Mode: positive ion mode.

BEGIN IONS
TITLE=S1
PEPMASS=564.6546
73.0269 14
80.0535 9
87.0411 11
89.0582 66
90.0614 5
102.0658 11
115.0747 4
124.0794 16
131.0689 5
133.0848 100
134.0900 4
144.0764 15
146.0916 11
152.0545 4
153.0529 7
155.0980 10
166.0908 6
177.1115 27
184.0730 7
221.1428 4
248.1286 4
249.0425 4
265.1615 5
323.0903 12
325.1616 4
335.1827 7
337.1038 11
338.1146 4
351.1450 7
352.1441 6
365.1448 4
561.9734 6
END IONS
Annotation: By mass alone: 89.0582 C4H9O2+, 73.0269 C3H5O2+. Often a marker: 89.0582 (polyethylene glycol unit); isomers are possible. Eluted at 259 s.

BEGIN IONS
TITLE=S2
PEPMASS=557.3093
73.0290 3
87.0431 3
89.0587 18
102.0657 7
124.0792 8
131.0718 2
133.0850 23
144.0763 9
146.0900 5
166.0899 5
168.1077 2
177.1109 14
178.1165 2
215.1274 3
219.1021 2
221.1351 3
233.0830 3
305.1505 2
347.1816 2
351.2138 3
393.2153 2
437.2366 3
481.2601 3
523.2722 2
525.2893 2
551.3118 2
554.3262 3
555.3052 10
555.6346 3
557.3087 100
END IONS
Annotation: By mass alone: 89.0587 C4H9O2+, 87.0431 C4H7O2+, 73.0290 C3H5O2+. Often a marker: 89.0587 (polyethylene glycol unit); isomers are possible. Eluted at 258 s.

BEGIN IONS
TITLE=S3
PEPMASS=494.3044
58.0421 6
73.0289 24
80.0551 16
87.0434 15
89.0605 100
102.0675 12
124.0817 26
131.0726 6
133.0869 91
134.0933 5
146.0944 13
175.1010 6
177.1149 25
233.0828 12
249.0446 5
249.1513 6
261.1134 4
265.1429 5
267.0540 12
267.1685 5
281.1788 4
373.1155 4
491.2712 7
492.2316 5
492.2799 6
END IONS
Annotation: By mass alone: 89.0605 C4H9O2+, 87.0434 C4H7O2+, 73.0289 C3H5O2+. Often a marker: 89.0605 (polyethylene glycol unit); isomers are possible. Eluted at 233 s.

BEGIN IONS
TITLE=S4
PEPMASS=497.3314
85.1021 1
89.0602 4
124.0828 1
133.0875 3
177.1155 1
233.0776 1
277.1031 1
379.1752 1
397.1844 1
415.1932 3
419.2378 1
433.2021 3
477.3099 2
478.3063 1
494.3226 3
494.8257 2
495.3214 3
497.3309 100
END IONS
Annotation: By mass alone: 89.0602 C4H9O2+, 85.1021 C6H13+. Often a marker: 89.0602 (polyethylene glycol unit); isomers are possible. Eluted at 423 s.

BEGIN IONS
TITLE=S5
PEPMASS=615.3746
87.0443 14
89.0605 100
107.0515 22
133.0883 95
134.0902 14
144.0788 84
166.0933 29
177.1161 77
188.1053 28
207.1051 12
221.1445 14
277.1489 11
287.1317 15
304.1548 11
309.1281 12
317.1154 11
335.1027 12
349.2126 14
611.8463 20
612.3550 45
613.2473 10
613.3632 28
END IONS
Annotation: By mass alone: 89.0605 C4H9O2+, 87.0443 C4H7O2+. Often a marker: 89.0605 (polyethylene glycol unit); isomers are possible. Eluted at 245 s.

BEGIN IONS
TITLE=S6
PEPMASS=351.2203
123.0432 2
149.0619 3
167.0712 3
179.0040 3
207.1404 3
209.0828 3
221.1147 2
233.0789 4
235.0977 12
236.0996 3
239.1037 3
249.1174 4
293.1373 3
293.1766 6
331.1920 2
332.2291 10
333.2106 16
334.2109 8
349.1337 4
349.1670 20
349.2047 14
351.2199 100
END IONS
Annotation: Mass differences fit H2O to 333.2106. Tentative composition C20H31O5+. The call may need more than this one scan. Eluted at 232 s.

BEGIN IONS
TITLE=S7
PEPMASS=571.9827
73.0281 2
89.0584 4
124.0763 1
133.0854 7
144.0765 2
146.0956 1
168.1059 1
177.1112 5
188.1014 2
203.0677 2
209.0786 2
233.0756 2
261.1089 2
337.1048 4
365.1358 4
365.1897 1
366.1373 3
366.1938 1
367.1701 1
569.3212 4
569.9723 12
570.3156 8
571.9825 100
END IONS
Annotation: By mass alone: 89.0584 C4H9O2+, 73.0281 C3H5O2+. Often a marker: 89.0584 (polyethylene glycol unit); isomers are possible. Eluted at 259 s.

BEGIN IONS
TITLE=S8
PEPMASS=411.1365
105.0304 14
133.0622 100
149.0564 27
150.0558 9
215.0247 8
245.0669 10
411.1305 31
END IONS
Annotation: Formula candidates: C22H23N2O4S+ (score 0.09, explains 100%). Eluted at 365 s.

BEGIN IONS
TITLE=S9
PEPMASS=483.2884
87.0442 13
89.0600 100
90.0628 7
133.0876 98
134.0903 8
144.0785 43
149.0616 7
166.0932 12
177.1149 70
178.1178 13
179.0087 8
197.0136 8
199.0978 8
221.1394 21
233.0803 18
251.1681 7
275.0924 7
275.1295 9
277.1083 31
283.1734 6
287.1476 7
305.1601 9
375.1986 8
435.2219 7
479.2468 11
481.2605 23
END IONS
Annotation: By mass alone: 89.0600 C4H9O2+, 87.0442 C4H7O2+. Often a marker: 89.0600 (polyethylene glycol unit); isomers are possible. Eluted at 231 s.

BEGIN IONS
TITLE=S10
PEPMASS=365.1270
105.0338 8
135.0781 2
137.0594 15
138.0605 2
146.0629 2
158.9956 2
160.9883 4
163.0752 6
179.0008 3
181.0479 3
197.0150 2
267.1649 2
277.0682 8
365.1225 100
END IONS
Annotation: Formula candidates: C16H21N4O4S+ (score 0.12, explains 94%). Eluted at 206 s.

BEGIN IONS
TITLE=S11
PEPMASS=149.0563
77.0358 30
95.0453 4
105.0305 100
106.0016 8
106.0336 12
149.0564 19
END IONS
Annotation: Formula candidates: C4H9N2O4+ (score 0.47, explains 86%). Eluted at 306 s.

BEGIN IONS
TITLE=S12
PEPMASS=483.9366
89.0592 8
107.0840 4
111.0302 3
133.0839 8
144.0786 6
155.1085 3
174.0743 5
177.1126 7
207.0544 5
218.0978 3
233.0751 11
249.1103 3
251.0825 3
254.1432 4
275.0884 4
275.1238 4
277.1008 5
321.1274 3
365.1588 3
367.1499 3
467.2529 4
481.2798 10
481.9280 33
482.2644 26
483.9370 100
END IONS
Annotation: By mass alone: 155.1085 C9H15O2+, 89.0592 C4H9O2+. Often a marker: 89.0592 (polyethylene glycol unit); isomers are possible. Eluted at 250 s.

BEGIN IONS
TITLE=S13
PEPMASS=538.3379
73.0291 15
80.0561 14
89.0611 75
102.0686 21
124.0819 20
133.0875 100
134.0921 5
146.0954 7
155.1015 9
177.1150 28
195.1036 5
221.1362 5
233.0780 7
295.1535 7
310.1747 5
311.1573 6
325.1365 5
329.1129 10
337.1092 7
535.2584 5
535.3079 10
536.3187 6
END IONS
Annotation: By mass alone: 89.0611 C4H9O2+, 73.0291 C3H5O2+. Often a marker: 89.0611 (polyethylene glycol unit); isomers are possible. Eluted at 238 s.

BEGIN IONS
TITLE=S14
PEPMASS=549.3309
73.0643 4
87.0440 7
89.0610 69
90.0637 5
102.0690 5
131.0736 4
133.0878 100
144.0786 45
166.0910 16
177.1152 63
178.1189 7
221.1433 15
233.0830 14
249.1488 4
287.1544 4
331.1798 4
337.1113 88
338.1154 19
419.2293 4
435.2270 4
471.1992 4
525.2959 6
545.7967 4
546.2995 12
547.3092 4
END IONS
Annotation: By mass alone: 89.0610 C4H9O2+, 87.0440 C4H7O2+. Often a marker: 89.0610 (polyethylene glycol unit); isomers are possible. Eluted at 238 s.

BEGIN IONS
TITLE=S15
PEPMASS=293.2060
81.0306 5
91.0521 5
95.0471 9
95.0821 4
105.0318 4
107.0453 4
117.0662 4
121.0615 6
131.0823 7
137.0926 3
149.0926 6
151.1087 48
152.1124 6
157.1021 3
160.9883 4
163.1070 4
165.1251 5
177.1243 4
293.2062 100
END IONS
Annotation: Formula candidates: C13H29N2O5+ (score 0.39, explains 85%). Eluted at 371 s.

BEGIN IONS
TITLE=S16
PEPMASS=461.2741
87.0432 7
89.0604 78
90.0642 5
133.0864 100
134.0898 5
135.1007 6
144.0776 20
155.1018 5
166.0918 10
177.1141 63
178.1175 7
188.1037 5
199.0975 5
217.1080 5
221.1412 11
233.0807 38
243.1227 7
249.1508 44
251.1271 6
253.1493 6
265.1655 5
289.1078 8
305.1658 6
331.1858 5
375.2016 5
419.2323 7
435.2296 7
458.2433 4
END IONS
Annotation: By mass alone: 135.1007 C6H15O3+, 89.0604 C4H9O2+, 87.0432 C4H7O2+. Often a marker: 89.0604 (polyethylene glycol unit); isomers are possible. Eluted at 228 s.

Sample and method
Organism: Homo sapiens
Instrument: maXis
This injection: treatment: after probiotic supplement; material: rectal swab; clinical group: pregnant; method: C18 RP-UHPLC, positive, Bruker maXis Impact
Project: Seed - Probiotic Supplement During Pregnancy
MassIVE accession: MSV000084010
